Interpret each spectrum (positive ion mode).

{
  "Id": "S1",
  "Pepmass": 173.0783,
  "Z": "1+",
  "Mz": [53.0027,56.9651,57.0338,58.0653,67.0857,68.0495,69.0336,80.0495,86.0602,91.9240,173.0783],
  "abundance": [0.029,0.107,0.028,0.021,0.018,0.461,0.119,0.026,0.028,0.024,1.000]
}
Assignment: Ion formula C6H14NaO4+; adduct and structure open. This ion alone may not settle the call. tR 2.2 min.

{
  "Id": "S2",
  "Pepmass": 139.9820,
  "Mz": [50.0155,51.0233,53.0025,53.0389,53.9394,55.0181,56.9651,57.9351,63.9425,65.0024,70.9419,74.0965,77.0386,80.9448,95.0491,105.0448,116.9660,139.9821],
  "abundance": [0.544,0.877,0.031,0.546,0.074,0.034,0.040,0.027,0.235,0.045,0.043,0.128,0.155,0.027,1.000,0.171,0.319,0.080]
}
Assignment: Not annotated. tR 2.2 min.

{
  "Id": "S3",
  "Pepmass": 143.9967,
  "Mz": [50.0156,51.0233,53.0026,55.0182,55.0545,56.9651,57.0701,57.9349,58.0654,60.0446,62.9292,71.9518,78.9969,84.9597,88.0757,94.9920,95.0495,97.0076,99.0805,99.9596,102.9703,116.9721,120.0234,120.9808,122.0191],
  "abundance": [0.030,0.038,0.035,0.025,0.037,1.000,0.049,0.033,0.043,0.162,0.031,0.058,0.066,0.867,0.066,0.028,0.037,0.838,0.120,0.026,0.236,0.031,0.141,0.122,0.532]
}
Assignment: Not annotated. tR 2.2 min.

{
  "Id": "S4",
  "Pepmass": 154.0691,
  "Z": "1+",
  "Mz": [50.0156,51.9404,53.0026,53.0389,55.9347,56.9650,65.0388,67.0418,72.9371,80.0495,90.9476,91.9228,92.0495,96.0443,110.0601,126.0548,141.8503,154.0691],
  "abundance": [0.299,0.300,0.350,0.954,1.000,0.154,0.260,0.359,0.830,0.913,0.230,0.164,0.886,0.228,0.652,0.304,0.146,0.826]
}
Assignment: Ion formula C7H9N2O2+; adduct and structure open. Class: Pyridines and derivatives. What was isolated is the M+1 isotope of that ion. tR 2.3 min.

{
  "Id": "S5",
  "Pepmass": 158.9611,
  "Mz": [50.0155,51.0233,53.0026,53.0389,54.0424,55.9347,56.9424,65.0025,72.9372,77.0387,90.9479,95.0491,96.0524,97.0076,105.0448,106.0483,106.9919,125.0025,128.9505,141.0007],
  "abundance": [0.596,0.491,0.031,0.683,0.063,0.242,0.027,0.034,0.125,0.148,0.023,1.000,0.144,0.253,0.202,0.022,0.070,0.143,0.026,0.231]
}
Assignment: Likely iron adduct ion: FeC3H5NO3+. A better scan would help confirm this. tR 2.3 min.

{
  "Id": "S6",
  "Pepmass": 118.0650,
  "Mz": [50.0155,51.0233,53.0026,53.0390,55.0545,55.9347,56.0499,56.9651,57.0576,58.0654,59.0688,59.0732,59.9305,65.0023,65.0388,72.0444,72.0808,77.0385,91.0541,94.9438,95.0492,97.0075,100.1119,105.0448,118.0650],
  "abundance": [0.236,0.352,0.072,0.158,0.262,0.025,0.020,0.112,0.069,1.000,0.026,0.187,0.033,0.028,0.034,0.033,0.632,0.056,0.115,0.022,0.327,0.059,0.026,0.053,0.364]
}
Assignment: Ion formula C8H8N+; adduct and structure open. tR 2.3 min.

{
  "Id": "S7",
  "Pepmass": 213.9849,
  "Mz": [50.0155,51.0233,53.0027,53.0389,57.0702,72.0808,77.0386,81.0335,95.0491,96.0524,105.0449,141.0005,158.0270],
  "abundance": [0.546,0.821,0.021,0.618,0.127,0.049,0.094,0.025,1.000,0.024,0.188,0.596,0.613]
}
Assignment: Candidate ion formulas, none certain: C8H9BrNO+ 0.09. tR 2.3 min.

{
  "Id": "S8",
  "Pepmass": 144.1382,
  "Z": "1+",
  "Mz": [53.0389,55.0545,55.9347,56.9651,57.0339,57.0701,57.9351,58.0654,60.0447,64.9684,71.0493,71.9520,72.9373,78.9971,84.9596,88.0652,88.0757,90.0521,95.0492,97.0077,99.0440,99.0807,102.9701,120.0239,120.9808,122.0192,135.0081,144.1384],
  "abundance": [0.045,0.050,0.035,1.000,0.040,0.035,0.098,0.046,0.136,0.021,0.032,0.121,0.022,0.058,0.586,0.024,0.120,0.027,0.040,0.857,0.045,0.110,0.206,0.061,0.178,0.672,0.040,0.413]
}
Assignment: Tentative composition C8H18NO+. This spectrum alone may not be enough to confirm it. Much of the strong signal is not assigned to this ion. tR 2.2 min.

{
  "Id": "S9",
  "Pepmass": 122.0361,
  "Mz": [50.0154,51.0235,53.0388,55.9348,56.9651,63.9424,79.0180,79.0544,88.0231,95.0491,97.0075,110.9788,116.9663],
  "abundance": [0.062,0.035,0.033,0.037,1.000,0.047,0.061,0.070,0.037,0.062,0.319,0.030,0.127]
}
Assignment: Small ions: 79.0180 C5H3O+. tR 2.3 min.

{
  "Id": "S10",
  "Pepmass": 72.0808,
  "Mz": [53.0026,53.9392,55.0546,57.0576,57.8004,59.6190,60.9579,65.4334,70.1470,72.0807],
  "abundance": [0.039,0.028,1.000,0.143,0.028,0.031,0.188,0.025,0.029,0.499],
  "annotation": ["","","C4H7+","","","","","","","precursor"]
}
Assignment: Ion formula C4H10N+; adduct and structure open. tR 2.3 min.

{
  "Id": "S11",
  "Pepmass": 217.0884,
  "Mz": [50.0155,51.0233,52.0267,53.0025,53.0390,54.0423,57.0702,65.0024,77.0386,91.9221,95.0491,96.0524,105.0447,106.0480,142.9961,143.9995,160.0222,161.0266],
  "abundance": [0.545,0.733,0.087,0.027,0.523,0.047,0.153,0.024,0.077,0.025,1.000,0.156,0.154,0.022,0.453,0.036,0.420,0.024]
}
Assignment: Small ions: 95.0491 C6H7O+, 57.0702 C4H9+, 53.0390 C4H5+, 51.0233 C4H3+. Candidate ion formulas, none certain: C10H17O3S+ 0.27. tR 2.3 min.

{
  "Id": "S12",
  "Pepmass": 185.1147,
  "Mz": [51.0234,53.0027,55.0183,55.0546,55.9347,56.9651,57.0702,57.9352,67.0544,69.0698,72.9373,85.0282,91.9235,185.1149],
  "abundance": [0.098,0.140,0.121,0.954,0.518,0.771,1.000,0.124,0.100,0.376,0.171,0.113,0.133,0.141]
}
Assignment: Small ions: 57.0702 C4H9+. tR 2.2 min.

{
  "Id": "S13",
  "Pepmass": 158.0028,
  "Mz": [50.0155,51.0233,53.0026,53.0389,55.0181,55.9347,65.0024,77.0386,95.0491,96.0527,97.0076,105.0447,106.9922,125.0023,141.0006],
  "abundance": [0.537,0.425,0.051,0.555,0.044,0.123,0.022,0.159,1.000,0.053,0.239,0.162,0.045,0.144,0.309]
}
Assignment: Unknown. tR 2.3 min.

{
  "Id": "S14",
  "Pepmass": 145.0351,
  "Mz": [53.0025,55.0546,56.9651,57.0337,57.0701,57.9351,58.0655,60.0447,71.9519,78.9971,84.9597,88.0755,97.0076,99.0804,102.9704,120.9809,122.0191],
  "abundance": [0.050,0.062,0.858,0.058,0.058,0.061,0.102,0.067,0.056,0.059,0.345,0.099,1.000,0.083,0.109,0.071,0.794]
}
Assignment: Unknown. tR 2.2 min.

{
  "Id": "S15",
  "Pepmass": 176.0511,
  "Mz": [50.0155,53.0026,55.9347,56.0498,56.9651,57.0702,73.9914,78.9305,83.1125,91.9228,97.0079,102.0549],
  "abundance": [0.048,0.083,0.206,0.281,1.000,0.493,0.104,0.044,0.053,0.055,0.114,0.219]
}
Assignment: Small ions: 57.0702 C4H9+, 56.0498 C3H6N+. tR 2.3 min.

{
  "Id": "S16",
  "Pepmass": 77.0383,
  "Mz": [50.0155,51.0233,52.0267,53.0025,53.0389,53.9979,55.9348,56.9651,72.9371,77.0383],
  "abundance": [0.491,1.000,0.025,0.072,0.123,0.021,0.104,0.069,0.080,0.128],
  "annotation": ["C4H2+•","C4H3+","","","","","","","","precursor"]
}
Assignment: [M+H-H2O]+ of C6H6O; best candidate, uncertain: Phenol, Oc1ccccc1. tR 2.2 min.
Chance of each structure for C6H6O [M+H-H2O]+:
  Phenol, Oc1ccccc1 (0.68)
  none of these (0.32)

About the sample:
Sample origin: Homo sapiens
Mass spectrometer: Q Exactive
Study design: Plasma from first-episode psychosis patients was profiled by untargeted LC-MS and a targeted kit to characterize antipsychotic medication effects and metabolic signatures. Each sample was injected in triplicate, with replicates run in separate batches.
Material: plasma
Clinical group: first episode psychosis
Project: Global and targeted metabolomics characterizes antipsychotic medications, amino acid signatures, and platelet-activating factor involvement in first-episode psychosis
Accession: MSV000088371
